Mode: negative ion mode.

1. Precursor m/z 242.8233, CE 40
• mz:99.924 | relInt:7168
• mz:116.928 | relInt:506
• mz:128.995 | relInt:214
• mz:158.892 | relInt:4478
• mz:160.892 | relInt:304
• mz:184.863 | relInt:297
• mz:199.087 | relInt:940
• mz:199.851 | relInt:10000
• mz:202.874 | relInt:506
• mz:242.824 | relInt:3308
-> Likely inorganic or metal-containing ion. The spectrum may be mixed. RT 638 s.

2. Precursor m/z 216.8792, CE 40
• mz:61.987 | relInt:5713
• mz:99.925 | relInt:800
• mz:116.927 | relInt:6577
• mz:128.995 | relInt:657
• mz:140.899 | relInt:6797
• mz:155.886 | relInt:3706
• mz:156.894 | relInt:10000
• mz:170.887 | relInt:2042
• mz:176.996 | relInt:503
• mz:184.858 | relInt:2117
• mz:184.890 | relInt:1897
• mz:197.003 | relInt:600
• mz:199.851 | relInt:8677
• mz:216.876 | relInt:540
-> Likely inorganic or metal-containing ion. The spectrum may be mixed. RT 738 s.

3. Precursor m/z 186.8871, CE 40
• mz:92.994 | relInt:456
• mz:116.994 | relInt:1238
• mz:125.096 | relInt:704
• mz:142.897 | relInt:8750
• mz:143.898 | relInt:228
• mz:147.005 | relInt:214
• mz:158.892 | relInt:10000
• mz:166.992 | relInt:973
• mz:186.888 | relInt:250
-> Likely inorganic or metal-containing ion. RT 565 s.

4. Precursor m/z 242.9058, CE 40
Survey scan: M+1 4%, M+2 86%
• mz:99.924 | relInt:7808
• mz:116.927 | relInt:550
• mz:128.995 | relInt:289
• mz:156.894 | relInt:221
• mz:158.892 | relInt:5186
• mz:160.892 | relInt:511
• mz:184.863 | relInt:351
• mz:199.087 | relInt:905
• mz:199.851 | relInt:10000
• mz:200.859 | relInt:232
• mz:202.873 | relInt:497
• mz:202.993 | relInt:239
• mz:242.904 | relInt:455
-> Likely inorganic or metal-containing ion. RT 454 s.

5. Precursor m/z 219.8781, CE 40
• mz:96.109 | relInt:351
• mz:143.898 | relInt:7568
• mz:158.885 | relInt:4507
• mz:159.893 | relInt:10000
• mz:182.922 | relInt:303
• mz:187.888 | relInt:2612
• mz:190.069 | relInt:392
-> Likely inorganic or metal-containing ion. RT 531 s.

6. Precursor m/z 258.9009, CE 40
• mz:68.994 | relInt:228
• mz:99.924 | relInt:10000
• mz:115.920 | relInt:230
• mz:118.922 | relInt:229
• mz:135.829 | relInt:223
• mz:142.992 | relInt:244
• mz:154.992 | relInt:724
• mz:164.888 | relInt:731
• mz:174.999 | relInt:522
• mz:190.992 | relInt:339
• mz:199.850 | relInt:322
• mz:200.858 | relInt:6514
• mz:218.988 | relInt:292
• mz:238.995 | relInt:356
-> Likely inorganic or metal-containing ion. RT 557 s.

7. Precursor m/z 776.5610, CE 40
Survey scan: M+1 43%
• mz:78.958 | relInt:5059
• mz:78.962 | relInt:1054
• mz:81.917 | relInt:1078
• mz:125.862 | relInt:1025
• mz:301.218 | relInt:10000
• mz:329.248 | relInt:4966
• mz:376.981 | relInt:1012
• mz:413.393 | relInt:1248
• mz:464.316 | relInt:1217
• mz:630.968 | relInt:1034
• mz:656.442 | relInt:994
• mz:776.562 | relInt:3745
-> C45H79NO7P-; most likely C45H80NO7P as [M-H]-. No structure assigned. Class: Glycerophospholipids. This scan alone may not settle the call. RT 683 s.

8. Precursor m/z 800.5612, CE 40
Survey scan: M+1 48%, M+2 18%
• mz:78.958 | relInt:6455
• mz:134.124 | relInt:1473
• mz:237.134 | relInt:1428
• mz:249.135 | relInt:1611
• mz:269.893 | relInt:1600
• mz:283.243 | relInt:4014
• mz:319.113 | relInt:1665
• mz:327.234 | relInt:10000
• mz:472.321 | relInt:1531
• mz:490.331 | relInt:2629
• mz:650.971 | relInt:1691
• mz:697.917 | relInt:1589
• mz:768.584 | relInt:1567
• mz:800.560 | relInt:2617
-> Ion formula probably C47H79NO7P-. This scan alone may not settle the call. RT 587 s.

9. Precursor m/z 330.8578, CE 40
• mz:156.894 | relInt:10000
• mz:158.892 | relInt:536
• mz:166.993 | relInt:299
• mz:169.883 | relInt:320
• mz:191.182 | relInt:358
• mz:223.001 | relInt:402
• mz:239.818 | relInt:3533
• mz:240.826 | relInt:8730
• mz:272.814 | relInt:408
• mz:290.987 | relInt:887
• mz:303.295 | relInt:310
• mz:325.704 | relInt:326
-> Likely inorganic or metal-containing ion. RT 555 s.

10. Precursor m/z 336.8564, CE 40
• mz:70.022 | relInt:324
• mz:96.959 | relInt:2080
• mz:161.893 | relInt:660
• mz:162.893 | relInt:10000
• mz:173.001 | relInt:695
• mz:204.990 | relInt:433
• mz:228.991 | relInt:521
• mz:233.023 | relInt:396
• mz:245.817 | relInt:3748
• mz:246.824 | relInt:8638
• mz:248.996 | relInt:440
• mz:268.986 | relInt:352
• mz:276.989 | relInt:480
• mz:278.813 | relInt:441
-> Likely inorganic or metal-containing ion. RT 805 s.

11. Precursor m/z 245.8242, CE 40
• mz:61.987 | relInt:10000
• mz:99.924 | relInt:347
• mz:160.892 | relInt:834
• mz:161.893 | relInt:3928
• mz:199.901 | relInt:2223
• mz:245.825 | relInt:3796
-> Likely inorganic or metal-containing ion. The spectrum may be mixed. RT 637 s.

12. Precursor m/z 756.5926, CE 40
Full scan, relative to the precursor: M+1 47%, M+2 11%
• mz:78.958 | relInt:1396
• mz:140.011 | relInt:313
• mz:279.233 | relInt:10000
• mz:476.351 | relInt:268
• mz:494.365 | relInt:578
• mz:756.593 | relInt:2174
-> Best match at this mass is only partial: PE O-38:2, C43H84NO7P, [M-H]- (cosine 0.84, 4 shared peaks). RT 803 s.

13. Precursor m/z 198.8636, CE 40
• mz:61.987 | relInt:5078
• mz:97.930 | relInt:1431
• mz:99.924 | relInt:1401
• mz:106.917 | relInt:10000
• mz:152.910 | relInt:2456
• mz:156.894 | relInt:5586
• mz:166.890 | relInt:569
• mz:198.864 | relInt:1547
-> Likely inorganic or metal-containing ion. The spectrum may be mixed. RT 764 s.

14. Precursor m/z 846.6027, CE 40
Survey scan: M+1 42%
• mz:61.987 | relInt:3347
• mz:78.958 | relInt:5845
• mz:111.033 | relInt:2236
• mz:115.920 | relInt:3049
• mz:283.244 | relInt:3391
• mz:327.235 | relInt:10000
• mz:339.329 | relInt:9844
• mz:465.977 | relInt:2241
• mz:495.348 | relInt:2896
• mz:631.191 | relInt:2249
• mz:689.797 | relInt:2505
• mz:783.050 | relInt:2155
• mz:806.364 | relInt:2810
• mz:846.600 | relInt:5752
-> The ion is C49H85NO8P-. RT 801 s.

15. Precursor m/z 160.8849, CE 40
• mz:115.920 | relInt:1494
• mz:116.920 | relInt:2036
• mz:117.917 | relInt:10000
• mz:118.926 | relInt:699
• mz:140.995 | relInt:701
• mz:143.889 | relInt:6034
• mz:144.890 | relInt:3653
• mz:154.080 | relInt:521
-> Likely inorganic or metal-containing ion. The spectrum may be mixed. RT 466 s.

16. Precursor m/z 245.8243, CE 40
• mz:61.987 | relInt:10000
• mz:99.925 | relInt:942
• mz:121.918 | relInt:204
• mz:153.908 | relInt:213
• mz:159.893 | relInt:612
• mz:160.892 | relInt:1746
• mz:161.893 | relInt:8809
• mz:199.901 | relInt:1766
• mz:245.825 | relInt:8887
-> Likely inorganic or metal-containing ion. The spectrum may be mixed. RT 563 s.

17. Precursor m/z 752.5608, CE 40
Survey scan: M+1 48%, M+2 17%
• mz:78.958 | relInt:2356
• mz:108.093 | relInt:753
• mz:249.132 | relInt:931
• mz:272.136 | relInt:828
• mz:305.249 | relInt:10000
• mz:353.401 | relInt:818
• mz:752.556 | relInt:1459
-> C43H79NO7P-; most likely C43H80NO7P as [M-H]-. No structure assigned. Class: Glycerophospholipids. RT 700 s.

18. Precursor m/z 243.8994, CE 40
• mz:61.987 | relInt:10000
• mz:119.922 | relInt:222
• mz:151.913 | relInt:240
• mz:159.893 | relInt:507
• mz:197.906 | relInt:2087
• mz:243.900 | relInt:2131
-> Likely inorganic or metal-containing ion. This scan alone may not settle the call. RT 782 s.

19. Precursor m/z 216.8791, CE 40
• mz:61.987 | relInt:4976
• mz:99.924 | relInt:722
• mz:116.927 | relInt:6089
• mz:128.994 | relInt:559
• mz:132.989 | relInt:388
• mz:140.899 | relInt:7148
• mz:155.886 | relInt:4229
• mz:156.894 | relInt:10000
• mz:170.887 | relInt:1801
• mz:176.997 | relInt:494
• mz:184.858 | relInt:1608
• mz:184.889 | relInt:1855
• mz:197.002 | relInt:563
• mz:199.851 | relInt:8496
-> Likely inorganic or metal-containing ion. The spectrum may be mixed. RT 701 s.

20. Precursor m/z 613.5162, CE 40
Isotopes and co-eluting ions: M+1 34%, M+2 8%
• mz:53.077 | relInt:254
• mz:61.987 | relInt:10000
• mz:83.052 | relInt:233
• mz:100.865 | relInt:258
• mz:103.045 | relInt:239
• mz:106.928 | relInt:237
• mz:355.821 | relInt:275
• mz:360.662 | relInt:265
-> Likely inorganic or metal-containing ion. RT 573 s.

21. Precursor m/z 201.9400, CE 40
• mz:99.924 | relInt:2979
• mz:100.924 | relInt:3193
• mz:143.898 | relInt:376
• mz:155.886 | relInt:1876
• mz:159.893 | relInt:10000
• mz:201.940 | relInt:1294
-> Likely inorganic or metal-containing ion. RT 646 s.

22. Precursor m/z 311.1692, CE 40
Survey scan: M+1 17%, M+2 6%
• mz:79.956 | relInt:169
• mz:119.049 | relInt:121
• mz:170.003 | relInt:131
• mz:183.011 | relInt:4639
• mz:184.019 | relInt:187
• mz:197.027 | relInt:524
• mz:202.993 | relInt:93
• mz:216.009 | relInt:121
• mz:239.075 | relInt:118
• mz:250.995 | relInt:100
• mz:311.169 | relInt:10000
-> Ion formula probably C17H27O3S-. The call may need more than this one scan. RT 666 s.
Structure candidates for C17H28O3S [M-H]-, most likely first: 4-undecan-3-ylbenzenesulfonic acid, CCCCCCCCC(CC)c1ccc(S(=O)(=O)O)cc1 (0.09) | 4-undecan-6-ylbenzenesulfonic acid, CCCCCC(CCCCC)c1ccc(S(=O)(=O)O)cc1 (0.08) | C11-LAS, CCCCCCC(CCCC)c1ccc(S(=O)(=O)O)cc1 (0.05) | 4-undecan-2-ylbenzenesulfonic acid, CCCCCCCCCC(C)c1ccc(S(=O)(=O)O)cc1 (0.05) | none of these (0.73)

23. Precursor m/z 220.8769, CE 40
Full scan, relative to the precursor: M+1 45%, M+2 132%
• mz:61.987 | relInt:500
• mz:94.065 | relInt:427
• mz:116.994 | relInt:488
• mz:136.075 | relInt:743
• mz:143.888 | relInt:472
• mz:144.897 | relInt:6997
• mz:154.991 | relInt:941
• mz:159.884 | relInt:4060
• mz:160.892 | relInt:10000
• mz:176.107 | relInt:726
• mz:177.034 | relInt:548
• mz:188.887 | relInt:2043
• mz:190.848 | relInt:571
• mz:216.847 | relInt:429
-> Likely inorganic or metal-containing ion. RT 701 s.

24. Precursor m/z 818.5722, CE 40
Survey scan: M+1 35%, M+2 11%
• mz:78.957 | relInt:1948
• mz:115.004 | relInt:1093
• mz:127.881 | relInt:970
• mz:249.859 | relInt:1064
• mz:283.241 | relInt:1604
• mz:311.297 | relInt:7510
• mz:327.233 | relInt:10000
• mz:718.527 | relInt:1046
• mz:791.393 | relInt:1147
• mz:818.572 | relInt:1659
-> The ion is C47H81NO8P-. This scan alone may not settle the call. RT 663 s.

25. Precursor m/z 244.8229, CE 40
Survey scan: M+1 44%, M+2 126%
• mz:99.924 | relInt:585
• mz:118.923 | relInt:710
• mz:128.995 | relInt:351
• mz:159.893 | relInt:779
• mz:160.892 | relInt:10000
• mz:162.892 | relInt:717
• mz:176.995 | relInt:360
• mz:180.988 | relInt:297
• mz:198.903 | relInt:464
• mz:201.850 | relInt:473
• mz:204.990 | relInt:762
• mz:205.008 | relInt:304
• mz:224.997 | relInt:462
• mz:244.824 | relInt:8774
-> Likely inorganic or metal-containing ion. RT 540 s.

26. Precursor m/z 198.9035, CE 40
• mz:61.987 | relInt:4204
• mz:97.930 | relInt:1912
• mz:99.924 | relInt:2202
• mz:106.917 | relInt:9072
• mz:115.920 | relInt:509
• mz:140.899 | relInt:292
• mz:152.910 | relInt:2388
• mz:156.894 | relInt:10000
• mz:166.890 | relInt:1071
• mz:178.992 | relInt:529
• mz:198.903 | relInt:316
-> Likely inorganic or metal-containing ion. The spectrum may be mixed. RT 557 s.

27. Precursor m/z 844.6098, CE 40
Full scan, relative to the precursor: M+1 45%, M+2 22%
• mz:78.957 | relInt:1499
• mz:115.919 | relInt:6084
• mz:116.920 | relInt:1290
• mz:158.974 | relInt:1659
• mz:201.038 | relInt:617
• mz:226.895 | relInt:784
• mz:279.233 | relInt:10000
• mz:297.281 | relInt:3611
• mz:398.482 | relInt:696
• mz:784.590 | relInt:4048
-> C46H87NO10P-; most likely C45H86NO8P as [M+HCOO]-. No structure assigned. RT 612 s.

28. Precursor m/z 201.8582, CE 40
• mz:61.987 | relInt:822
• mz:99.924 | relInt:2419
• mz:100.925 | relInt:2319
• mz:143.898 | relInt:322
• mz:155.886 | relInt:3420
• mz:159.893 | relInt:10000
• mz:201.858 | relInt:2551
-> Likely inorganic or metal-containing ion. The spectrum may be mixed. RT 787 s.

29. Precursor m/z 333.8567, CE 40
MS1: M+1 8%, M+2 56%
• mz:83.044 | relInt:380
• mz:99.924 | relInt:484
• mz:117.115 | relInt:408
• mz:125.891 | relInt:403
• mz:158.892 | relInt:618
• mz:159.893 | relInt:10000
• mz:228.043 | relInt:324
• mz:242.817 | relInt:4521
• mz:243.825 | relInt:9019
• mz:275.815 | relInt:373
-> Likely inorganic or metal-containing ion. RT 640 s.

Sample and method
Organism: Mus musculus
Acquired on: Thermo Q Exactive Plus Orbitrap
Preparation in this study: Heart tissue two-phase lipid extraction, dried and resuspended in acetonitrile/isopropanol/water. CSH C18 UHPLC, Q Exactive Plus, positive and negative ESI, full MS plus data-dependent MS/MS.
Time: 8 weeks post-surgery
Method: negative ion mode, reversed phase C18
Treatment: transverse aortic constriction
Genotype: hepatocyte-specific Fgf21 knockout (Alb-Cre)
Material: heart
Title: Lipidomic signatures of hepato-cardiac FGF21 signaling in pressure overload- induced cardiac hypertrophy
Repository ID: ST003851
